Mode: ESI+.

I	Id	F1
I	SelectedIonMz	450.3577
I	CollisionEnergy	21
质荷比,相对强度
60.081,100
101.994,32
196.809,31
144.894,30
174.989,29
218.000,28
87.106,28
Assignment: Tentative composition C27H48NO4+. Much of the strong signal is not assigned to this ion. RT 24.9 min.

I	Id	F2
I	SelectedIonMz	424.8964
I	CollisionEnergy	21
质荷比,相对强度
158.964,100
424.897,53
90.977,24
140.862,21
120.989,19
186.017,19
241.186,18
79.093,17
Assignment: Likely inorganic or metal-containing ion. This scan alone may not settle the call. RT 24.9 min.

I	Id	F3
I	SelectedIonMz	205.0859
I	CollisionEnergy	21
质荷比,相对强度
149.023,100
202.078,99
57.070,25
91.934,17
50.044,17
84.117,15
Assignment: [M+H-H2O]+ of C12H14O4; a weak lead is Monobutyl phthalate, CCCCOC(=O)c1ccccc1C(=O)O or something close to it. RT 24.9 min.

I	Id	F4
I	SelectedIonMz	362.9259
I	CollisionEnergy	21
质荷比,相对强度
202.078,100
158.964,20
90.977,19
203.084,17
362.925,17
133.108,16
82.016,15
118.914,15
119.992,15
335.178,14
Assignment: Likely salt cluster ion: C5H5O10Na6+. RT 24.9 min.

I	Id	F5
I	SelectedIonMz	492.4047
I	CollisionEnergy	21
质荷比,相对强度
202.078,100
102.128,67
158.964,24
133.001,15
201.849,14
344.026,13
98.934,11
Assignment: Tentative composition C30H54NO4+. This scan alone may not settle the call. RT 24.9 min.

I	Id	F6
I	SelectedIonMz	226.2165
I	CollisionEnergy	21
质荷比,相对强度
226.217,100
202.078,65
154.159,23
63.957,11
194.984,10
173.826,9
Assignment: Tentative composition C14H28NO+. This scan alone may not settle the call. The spectrum may be mixed. RT 24.9 min.

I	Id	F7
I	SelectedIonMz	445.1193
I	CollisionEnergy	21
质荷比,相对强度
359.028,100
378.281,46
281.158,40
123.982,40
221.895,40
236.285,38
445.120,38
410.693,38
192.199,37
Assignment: Likely siloxane background ion. This scan alone may not settle the call. RT 24.9 min.

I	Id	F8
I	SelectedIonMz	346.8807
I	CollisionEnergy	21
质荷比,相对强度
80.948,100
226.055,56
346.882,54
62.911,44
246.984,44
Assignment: Likely inorganic or metal-containing ion. RT 24.9 min.

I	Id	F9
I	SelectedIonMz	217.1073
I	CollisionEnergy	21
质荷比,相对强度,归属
217.106,100,precursor
155.071,19,C8H11O3+ (C2H6O2 lost)
173.081,15,C8H13O4+ (C2H4O lost)
111.044,10,C6H7O2+
52.935,7,
59.986,6,
53.940,6,
80.948,6,
93.866,6,
144.081,5,
Assignment: Tentative composition C10H17O5+. The call may need more than this one scan. RT 25.0 min.
Ranked candidates: bis(2-hydroxyethyl) hexanedioate, O=C(CCCCC(=O)OCCO)OCCO as [M+H-H2O]+, p=0.10 | Lactone G (AA-DEG), O=C1CCCCC(=O)OCCOCCO1 as [M+H]+, p=0.10 | 6-[2-(2-hydroxyethoxy)ethoxy]-6-oxohexanoic acid, O=C(O)CCCCC(=O)OCCOCCO as [M+H-H2O]+, p=0.07 | something else, p=0.73

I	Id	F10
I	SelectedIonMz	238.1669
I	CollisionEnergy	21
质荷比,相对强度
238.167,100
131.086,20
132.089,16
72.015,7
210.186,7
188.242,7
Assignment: Composition C18H21+; not identified further. The selected precursor is its M+1 isotope peak. RT 25.0 min.

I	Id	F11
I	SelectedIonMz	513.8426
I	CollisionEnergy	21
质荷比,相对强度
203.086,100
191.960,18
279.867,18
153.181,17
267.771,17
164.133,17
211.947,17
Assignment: Likely inorganic or metal-containing ion. This scan alone may not settle the call. RT 25.0 min.

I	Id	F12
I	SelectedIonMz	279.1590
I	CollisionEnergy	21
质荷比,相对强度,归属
149.023,100,C8H5O3+
80.948,36,
167.034,24,C8H7O4+
57.070,21,C4H9+
279.157,19,precursor
223.077,15,
251.071,14,
205.179,14,
220.085,11,
62.060,10,
Assignment: Likely formula C16H22O4 ([M+H]+, ion C16H23O4+). Class: Benzene and substituted derivatives. This scan alone may not settle the call. RT 25.0 min.
Ranked candidates for C16H22O4 [M+H]+: Octyl hydrogen phthalate, CCCCCCCCOC(=O)c1ccccc1C(=O)O, p=0.19 | Diisobutyl phthalate, CC(C)COC(=O)c1ccccc1C(=O)OCC(C)C, p=0.05 | O=C1CCC2(CC1)OOC1(O2)C2CC3CC(C2)CC1C3, p=0.03 | something else, p=0.73

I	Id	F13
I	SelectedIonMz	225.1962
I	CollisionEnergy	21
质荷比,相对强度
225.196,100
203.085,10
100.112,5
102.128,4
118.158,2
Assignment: Tentative composition C13H25N2O+. RT 25.0 min.

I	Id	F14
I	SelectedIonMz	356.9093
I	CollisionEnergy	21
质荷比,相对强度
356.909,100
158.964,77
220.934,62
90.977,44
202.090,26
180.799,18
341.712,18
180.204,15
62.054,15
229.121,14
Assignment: Likely inorganic or metal-containing ion. RT 25.0 min.

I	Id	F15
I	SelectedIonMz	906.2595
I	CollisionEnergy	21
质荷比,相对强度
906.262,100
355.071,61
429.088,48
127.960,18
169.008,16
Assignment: Likely siloxane background ion. This scan alone may not settle the call. RT 25.0 min.

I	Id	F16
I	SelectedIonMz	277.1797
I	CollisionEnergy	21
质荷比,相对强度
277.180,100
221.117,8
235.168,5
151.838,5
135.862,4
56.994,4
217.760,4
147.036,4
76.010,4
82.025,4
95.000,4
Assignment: Tentative composition C17H25O3+. RT 25.0 min.

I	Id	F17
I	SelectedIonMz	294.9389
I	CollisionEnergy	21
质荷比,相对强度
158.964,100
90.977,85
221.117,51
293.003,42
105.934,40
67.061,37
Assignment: Likely salt cluster ion: C4O4F6Na3+. RT 25.0 min.

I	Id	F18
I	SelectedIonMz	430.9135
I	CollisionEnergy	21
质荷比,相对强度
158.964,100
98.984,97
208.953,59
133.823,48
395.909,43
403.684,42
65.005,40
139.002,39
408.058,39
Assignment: Likely inorganic or metal-containing ion. The spectrum may be mixed. RT 25.0 min.

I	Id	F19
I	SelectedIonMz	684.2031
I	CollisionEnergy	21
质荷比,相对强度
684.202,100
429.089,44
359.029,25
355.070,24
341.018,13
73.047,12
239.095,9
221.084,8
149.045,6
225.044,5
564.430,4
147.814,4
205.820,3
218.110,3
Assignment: Likely siloxane background ion. RT 25.0 min.

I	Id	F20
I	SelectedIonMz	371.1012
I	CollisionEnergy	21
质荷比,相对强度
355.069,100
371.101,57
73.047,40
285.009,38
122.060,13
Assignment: Likely siloxane background ion. This scan alone may not settle the call. RT 25.0 min.

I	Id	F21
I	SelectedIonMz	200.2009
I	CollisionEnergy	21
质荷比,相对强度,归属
200.201,100,precursor
140.143,31,C9H18N+ (C3H8O lost)
74.096,4,C4H12N+
143.081,3,
172.158,2,
129.144,2,
Assignment: Likely formula C12H25NO ([M+H]+, ion C12H26NO+). RT 25.0 min.

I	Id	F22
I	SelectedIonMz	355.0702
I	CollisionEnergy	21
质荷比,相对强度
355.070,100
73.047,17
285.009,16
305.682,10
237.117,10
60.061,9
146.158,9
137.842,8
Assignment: Likely siloxane background ion. This scan alone may not settle the call. RT 25.0 min.

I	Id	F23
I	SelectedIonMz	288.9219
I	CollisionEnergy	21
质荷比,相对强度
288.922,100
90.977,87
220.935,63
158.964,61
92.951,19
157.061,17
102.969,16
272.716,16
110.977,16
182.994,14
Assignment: Likely inorganic or metal-containing ion. This scan alone may not settle the call. RT 25.0 min.

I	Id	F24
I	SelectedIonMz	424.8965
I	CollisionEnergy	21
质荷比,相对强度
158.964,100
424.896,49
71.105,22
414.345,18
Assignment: Likely inorganic or metal-containing ion. This scan alone may not settle the call. RT 25.0 min.

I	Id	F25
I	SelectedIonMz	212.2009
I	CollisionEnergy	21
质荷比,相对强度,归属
212.201,100,precursor
140.143,23,C9H18N+ (C4H8O lost)
85.028,6,
178.146,5,
154.159,5,C10H20N+ (C3H6O lost)
185.169,5,
80.879,4,
Assignment: Tentative composition C13H26NO+. RT 25.0 min.

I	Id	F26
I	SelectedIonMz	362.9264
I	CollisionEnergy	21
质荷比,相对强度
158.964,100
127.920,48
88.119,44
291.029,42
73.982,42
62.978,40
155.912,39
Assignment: Likely inorganic or metal-containing ion. RT 25.1 min.

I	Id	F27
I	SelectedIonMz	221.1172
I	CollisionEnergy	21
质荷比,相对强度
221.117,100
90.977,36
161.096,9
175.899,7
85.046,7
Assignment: Tentative composition C13H17O3+. Possibly formed in the source. RT 25.1 min.

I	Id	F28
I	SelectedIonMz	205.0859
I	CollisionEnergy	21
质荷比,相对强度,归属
149.024,100,C8H5O3+ (C4H8 lost)
57.070,42,C4H9+
138.819,28,
64.922,22,
113.011,20,
Assignment: Composition C12H13O3+; not identified further. RT 25.1 min.
Ranked candidates for C12H14O4 [M+H-H2O]+: Diethyl phthalate, CCOC(=O)c1ccccc1C(=O)OCC, p=0.30 | Monobutyl phthalate, CCCCOC(=O)c1ccccc1C(=O)O, p=0.06 | something else, p=0.64

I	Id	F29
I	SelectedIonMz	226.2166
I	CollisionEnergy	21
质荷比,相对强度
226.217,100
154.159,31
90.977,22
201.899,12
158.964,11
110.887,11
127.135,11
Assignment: Tentative composition C14H28NO+. This scan alone may not settle the call. RT 25.1 min.

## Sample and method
Organism or sample type: Homo sapiens; human cytomegalovirus
Instrument: Thermo Orbitrap Exploris 240
Dose: 100 ug/mL
Time: 72 hours post infection
Strain: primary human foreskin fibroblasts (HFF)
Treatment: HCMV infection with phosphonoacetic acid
Method: positive mode, reversed phase C18
Material: cultured primary fibroblast cells
Study: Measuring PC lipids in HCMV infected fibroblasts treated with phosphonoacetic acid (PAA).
